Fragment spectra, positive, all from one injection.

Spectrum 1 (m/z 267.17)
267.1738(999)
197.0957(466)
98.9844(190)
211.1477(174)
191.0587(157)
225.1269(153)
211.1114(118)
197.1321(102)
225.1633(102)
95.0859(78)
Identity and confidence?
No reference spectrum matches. No confident formula. Fragments with one fitting formula: 95.0859 C7H11+. RT = 2768 s

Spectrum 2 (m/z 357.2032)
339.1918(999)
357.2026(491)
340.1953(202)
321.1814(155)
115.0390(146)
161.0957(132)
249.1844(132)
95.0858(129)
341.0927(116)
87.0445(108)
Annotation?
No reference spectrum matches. No confident formula. Fragments with one fitting formula: 115.0390 C5H7O3+, 95.0858 C7H11+. RT = 2769 s

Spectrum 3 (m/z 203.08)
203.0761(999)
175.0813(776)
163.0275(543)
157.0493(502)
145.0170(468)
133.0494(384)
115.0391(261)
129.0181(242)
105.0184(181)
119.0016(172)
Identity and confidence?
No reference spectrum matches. No confident formula. Fragments with one fitting formula: 157.0493 C7H9O4+, 133.0494 C5H9O4+, 129.0181 C5H5O4+. RT = 2770 s

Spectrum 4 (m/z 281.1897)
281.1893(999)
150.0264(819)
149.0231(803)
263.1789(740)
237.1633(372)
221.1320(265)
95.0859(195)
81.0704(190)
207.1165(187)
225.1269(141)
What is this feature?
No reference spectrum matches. No confident formula. Fragments with one fitting formula: 95.0859 C7H11+. RT = 2771 s

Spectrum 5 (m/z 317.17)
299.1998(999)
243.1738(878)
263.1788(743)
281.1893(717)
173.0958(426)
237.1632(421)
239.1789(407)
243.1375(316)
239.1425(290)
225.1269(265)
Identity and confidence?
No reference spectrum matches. No confident formula. RT = 2771 s

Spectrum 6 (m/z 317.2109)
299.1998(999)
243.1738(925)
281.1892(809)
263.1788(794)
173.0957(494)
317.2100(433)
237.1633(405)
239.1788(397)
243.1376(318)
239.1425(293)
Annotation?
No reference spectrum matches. No confident formula. RT = 2772 s

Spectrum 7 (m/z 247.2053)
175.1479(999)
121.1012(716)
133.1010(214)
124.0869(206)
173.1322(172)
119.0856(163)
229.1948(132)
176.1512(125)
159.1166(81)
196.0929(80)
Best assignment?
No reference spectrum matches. No confident formula. Fragments with one fitting formula: 173.1322 C13H17+, 159.1166 C12H15+, 133.1010 C10H13+, 121.1012 C9H13+, 119.0856 C9H11+. RT = 2773 s

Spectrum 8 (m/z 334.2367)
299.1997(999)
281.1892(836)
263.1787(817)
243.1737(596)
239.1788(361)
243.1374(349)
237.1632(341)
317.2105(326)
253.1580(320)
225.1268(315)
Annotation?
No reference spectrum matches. No confident formula. RT = 2773 s

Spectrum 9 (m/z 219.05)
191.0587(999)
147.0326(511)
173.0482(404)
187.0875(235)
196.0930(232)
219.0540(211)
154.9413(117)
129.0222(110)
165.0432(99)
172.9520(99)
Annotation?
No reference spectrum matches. No confident formula. RT = 2774 s

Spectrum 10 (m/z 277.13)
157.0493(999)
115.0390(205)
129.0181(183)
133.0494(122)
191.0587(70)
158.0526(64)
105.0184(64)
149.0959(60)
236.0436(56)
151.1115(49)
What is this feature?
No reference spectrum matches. No confident formula. Fragments with one fitting formula: 149.0959 C10H13O+, 133.0494 C5H9O4+, 129.0181 C5H5O4+, 115.0390 C5H7O3+, 105.0184 C3H5O4+. RT = 2774 s

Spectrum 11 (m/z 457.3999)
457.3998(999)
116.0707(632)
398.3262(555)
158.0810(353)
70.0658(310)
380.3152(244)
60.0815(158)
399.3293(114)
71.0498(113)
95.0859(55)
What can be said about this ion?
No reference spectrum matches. No confident formula. Fragments with one fitting formula: 158.0810 C7H12NO3+, 116.0707 C5H10NO2+, 95.0859 C7H11+. RT = 2774 s

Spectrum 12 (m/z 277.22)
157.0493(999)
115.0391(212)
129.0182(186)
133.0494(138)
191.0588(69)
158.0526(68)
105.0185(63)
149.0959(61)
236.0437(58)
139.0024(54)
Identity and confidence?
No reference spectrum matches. No confident formula. RT = 2776 s

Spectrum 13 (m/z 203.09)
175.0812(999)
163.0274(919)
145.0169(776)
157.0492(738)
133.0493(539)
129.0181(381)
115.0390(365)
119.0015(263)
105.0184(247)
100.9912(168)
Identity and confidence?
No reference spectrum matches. No confident formula. Fragments with one fitting formula: 157.0492 C7H9O4+, 133.0493 C5H9O4+, 129.0181 C5H5O4+, 115.0390 C5H7O3+, 105.0184 C3H5O4+. RT = 2777 s

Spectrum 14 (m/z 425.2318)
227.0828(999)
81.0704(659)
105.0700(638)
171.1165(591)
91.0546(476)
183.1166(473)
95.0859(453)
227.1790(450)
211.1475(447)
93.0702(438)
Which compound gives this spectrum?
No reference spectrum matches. No confident formula. Fragments with one fitting formula: 171.1165 C13H15+, 105.0700 C8H9+, 95.0859 C7H11+, 93.0702 C7H9+, 91.0546 C7H7+. RT = 2777 s

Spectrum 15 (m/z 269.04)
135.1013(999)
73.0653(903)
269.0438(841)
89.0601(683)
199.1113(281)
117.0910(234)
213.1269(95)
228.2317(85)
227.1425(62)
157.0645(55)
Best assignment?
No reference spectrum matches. No confident formula. Fragments with one fitting formula: 89.0601 C4H9O2+. RT = 2778 s

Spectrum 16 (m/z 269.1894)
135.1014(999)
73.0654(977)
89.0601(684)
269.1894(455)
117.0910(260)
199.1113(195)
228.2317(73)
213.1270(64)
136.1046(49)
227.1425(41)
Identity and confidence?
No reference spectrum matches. No confident formula. Fragments with one fitting formula: 135.1014 C6H15O3+. RT = 2779 s

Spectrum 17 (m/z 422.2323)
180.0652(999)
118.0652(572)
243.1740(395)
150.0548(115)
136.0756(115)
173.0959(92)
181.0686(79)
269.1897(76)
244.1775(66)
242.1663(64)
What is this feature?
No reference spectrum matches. No confident formula. Fragments with one fitting formula: 136.0756 C8H10NO+, 118.0652 C8H8N+. RT = 2779 s

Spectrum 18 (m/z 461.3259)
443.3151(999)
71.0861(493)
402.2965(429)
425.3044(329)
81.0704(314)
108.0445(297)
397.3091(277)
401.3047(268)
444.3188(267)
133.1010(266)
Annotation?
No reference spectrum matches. No confident formula. Fragments with one fitting formula: 133.1010 C10H13+, 108.0445 C6H6NO+. RT = 2781 s

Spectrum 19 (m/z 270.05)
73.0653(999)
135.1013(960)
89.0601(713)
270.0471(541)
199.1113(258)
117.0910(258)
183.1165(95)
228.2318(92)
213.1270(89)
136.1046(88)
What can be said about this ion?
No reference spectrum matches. No confident formula. Fragments with one fitting formula: 89.0601 C4H9O2+. RT = 2781 s

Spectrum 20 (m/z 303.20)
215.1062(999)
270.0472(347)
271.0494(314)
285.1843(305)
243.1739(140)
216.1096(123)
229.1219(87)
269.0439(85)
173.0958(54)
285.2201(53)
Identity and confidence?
Probably not a sample metabolite as such: calcium adduct ion, CaC16H29N3+. Confidence 0.53. RT = 2782 s

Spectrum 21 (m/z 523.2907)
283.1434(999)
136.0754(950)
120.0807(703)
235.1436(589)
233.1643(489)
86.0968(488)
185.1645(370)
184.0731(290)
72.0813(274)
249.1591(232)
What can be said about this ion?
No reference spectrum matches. No confident formula. Fragments with one fitting formula: 136.0754 C8H10NO+, 120.0807 C8H10N+. RT = 2782 s

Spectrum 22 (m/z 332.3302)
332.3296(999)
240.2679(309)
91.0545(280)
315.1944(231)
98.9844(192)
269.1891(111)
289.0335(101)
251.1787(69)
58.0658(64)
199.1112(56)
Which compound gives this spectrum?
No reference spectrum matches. No confident formula. Fragments with one fitting formula: 91.0545 C7H7+. RT = 2783 s

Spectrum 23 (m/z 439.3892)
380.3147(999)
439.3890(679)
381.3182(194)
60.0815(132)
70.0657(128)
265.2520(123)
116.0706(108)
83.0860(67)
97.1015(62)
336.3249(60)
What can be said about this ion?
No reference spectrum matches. No confident formula. Fragments with one fitting formula: 116.0706 C5H10NO2+, 97.1015 C7H13+. RT = 2783 s

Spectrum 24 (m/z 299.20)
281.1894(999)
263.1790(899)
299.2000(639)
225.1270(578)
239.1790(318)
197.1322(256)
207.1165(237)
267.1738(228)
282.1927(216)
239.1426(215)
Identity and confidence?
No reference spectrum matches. No confident formula. RT = 2783 s

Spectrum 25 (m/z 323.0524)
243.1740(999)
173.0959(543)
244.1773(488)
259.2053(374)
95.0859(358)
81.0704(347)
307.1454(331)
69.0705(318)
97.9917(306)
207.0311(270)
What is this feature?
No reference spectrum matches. No confident formula. Fragments with one fitting formula: 95.0859 C7H11+. RT = 2784 s

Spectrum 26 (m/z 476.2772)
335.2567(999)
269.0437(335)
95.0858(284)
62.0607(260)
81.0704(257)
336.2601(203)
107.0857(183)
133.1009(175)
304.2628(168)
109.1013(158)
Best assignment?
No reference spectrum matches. No confident formula. Fragments with one fitting formula: 133.1009 C10H13+, 109.1013 C8H13+, 107.0857 C8H11+, 95.0858 C7H11+. RT = 2785 s

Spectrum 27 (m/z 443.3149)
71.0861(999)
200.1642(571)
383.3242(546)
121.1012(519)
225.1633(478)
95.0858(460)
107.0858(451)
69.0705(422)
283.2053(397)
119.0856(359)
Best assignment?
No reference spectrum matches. No confident formula. Fragments with one fitting formula: 121.1012 C9H13+, 119.0856 C9H11+, 107.0858 C8H11+, 95.0858 C7H11+. RT = 2785 s

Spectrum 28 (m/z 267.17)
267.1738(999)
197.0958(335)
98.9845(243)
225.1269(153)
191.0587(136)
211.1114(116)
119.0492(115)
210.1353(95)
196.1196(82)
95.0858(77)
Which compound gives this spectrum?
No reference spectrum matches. No confident formula. Fragments with one fitting formula: 95.0858 C7H11+. RT = 2789 s

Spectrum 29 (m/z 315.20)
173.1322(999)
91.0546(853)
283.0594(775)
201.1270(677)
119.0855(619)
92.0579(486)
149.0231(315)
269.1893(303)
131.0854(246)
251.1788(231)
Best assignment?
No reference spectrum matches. No confident formula. Fragments with one fitting formula: 91.0546 C7H7+. RT = 2790 s

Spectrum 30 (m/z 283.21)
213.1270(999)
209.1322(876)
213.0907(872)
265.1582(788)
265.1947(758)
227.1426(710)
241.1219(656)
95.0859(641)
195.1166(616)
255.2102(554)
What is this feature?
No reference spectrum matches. No confident formula. Fragments with one fitting formula: 95.0859 C7H11+. RT = 2792 s

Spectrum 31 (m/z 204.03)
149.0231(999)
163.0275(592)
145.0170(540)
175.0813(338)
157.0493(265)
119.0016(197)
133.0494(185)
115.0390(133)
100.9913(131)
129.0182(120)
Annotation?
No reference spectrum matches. No confident formula. RT = 2792 s

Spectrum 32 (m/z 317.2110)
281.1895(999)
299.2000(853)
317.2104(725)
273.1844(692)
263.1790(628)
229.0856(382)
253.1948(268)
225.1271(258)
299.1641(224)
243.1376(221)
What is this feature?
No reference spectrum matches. No confident formula. RT = 2793 s

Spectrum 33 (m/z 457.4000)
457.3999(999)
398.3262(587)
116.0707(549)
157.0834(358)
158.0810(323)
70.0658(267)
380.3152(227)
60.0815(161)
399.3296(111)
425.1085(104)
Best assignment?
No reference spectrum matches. No confident formula. Fragments with one fitting formula: 158.0810 C7H12NO3+, 116.0707 C5H10NO2+. RT = 2796 s

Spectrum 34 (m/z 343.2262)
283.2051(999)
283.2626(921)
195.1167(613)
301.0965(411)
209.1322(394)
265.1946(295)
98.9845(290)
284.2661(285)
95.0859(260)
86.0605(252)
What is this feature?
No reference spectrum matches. No confident formula. RT = 2796 s

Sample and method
Source: Aspergillus wentii
Mass spectrometer: Q Exactive
Data set: FAC-MS A terreus
